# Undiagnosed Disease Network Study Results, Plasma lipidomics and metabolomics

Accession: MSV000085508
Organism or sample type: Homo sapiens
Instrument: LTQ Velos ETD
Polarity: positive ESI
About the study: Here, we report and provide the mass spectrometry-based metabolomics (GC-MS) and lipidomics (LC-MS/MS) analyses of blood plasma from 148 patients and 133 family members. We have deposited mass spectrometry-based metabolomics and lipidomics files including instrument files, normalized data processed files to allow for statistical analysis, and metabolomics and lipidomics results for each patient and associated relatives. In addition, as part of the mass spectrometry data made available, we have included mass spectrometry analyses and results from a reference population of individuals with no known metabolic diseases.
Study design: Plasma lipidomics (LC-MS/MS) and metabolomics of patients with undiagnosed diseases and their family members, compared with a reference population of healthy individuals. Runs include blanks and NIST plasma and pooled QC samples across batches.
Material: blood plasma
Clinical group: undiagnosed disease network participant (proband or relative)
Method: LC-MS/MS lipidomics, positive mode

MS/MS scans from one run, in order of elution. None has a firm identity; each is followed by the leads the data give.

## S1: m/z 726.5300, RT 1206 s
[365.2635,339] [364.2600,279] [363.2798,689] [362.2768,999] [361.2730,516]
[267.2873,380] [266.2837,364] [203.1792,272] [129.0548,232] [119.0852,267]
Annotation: Small ions: 129.0548 C6H9O3+, 119.0852 C9H11+.

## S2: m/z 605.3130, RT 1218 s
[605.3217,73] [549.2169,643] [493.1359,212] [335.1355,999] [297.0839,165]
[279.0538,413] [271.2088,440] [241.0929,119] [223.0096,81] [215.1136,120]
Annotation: Ion formula C33H51O6P2+; adduct and structure open. This scan alone may not settle the call.

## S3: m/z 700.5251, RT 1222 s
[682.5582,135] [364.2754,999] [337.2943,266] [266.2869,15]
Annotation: Ion formula C39H75NO7P+; adduct and structure open. Class: Glycerophospholipids. This scan alone may not settle the call. (p = 0.97)

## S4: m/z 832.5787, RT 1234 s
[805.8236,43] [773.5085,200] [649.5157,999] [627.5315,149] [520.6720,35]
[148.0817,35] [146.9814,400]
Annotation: A weak lead: PC 38:4, C46H84NO8P, [M+Na]+. (p = 0.50).
Peak assignments: 146.9814 C2H5NaO4P+ | 773.5085 C43H75NaO8P+ (loss of C3H9N)

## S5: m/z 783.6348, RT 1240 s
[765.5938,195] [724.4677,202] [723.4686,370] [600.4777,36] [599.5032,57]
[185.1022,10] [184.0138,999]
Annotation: Best ion formula, uncertain: C45H88N2O6P+. This scan alone may not settle the call.

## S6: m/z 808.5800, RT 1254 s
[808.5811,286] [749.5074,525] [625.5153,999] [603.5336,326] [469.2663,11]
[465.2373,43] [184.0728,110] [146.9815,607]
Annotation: Best ion formula, uncertain: C44H84NNaO8P+. (p = 0.64).
Peak assignments: 146.9815 C2H5NaO4P+ | 465.2373 C23H39NaO6P+ | 603.5336 C39H71O4+ | 749.5074 C41H75NaO8P+ (loss of C3H9N) | 808.5811 precursor

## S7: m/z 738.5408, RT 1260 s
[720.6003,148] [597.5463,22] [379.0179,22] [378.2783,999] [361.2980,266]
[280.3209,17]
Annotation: Best ion formula, uncertain: C42H77NO7P+. Class: Glycerophospholipids. (p = 0.77).
Peak assignments: 361.2980 C23H39NO2+• | 378.2783 C26H36NO+

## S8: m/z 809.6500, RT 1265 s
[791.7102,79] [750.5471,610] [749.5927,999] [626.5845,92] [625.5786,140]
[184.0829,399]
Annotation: A weak lead: SM 42:4;O2, C47H89N2O6P, [M+H]+. This scan alone may not settle the call. (p = 0.67).
Peak assignments: 184.0829 C8H12N2O3+• | 626.5845 C42H76NO2+ | 749.5927 C44H82N2O5P+ (loss of C3H8O)

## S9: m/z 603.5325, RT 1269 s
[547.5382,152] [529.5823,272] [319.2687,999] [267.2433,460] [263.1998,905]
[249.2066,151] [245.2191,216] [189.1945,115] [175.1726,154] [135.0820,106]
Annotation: Best ion formula, uncertain: C39H71O4+.

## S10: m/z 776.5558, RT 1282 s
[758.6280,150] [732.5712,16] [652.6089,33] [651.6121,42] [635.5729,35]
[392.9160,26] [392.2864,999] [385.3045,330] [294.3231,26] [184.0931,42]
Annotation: Best ion formula, uncertain: C45H79NO7P+. This scan alone may not settle the call.

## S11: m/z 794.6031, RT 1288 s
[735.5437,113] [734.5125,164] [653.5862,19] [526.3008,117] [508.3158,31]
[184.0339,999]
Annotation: Best ion formula, uncertain: C46H85NO7P+. Some main peaks are unassigned, so the spectrum may be mixed.

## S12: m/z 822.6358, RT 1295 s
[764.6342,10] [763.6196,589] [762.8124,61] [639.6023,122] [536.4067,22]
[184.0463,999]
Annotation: Best ion formula, uncertain: C48H89NO7P+. This scan alone may not settle the call.

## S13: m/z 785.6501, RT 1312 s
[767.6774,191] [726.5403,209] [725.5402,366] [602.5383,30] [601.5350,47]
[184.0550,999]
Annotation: Best ion formula, uncertain: C45H90N2O6P+. Some main peaks are unassigned, so the spectrum may be mixed.

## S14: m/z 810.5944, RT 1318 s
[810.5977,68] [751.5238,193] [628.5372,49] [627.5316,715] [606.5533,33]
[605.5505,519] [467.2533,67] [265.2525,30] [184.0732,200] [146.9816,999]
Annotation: Ion formula C44H86NNaO8P+; adduct and structure open. This scan alone may not settle the call. (p = 0.91).
Peak assignments: 146.9816 C2H5NaO4P+ | 467.2533 C23H41NaO6P+ | 605.5505 C39H73O4+ | 751.5238 C41H77NaO8P+ (loss of C3H9N) | 810.5977 precursor

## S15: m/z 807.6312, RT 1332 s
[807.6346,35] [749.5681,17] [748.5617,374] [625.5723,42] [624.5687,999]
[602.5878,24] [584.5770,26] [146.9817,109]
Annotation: A weak lead: SM 40:2;O2, C45H89N2O6P, [M+Na]+. (p = 0.51).
Peak assignments: 146.9817 C2H5NaO4P+ | 748.5617 C42H80NNaO6P+ (loss of C3H9N) | 807.6346 precursor

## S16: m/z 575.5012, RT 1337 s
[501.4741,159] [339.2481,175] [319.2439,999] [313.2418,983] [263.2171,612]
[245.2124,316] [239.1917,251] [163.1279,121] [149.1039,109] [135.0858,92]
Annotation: Ion formula C37H67O4+; adduct and structure open. This scan alone may not settle the call. Some main peaks are unassigned, so the spectrum may be mixed.

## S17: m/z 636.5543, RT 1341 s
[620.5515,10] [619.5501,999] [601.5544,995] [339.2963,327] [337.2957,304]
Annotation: Best ion formula, uncertain: C39H74NO5+. This scan alone may not settle the call. Some main peaks are unassigned, so the spectrum may be mixed.

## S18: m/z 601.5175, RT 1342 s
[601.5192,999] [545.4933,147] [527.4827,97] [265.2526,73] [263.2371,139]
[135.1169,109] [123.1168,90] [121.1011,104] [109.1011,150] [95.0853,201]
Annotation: Best ion formula, uncertain: C39H69O4+. (p = 0.85).
Peak assignments: 95.0853 C7H11+ | 109.1011 C8H13+ | 121.1011 C9H13+ | 123.1168 C9H15+ | 135.1169 C10H15+ | 263.2371 C18H31O+ | 265.2526 C18H33O+ | 527.4827 C36H63O2+ (loss of C3H6O2) | 545.4933 C36H65O3+ (loss of C3H4O) | 601.5192 precursor

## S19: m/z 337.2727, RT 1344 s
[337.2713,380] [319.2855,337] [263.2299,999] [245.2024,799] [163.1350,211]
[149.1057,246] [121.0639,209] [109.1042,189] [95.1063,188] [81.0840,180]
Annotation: Best ion formula, uncertain: C21H37O3+. Some main peaks are unassigned, so the spectrum may be mixed.

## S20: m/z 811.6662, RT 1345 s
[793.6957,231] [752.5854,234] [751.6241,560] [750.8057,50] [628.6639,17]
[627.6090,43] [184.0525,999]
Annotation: Likely the lipid SM 42:3;O2 (C47H91N2O6P, [M+H]+). This scan alone may not settle the call. (p = 0.81).
Peak assignments: 751.6241 C45H86NO5P+•

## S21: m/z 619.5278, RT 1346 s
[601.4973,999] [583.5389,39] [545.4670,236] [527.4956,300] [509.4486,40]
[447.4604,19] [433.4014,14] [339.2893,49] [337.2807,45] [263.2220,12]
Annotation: Best ion formula, uncertain: C39H71O5+. This ion alone may not settle the call. Some main peaks are unassigned, so the spectrum may be mixed.

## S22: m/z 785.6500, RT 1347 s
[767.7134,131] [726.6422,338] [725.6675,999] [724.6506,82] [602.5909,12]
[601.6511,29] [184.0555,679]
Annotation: Best ion formula, uncertain: C45H90N2O6P+. This scan alone may not settle the call.

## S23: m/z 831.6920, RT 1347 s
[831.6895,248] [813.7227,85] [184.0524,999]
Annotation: Ion C47H96N2O7P+, likely [M+H]+ of C47H95N2O7P; structure open. This scan alone may not settle the call. (p = 0.81)

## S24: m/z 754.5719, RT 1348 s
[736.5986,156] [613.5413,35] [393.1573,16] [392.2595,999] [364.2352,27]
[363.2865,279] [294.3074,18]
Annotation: Best ion formula, uncertain: C43H81NO7P+.

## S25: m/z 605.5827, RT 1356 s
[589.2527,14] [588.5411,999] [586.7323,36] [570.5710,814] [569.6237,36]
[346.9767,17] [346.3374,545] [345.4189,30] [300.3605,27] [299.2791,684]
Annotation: Likely inorganic or metal-containing ion. This scan alone may not settle the call. (p = 0.78)

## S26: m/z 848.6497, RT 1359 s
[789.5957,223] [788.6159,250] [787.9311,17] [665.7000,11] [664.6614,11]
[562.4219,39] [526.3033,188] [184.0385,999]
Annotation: Likely the lipid PC O-42:6 (C50H90NO7P, [M+H]+). This scan alone may not settle the call. (p = 0.89).
Peak assignments: 184.0385 C11H6NO2+ | 526.3033 C28H47O7P+•

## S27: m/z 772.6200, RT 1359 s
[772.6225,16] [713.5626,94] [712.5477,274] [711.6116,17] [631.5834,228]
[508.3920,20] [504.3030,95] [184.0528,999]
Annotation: Likely the lipid PC O-36:2 (C44H86NO7P, [M+H]+). This scan alone may not settle the call. (p = 0.79)

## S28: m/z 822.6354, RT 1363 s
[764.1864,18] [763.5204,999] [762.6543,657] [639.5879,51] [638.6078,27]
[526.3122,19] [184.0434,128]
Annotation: Best ion formula, uncertain: C48H89NO7P+. This scan alone may not settle the call. Some main peaks are unassigned, so the spectrum may be mixed.

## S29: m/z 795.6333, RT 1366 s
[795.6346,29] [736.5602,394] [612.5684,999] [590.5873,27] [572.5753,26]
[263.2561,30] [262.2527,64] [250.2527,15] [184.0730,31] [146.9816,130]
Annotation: Ion C44H89N2NaO6P+, likely [M+Na]+ of C44H89N2O6P; structure open. (p = 0.76).
Peak assignments: 146.9816 C2H5NaO4P+ | 262.2527 C18H32N+ | 736.5602 C41H80NNaO6P+ (loss of C3H9N) | 795.6346 precursor

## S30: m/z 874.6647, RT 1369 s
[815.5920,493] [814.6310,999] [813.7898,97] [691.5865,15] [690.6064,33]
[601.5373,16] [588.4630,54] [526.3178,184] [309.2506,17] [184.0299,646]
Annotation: Ion formula C52H93NO7P+; adduct and structure open. This scan alone may not settle the call.
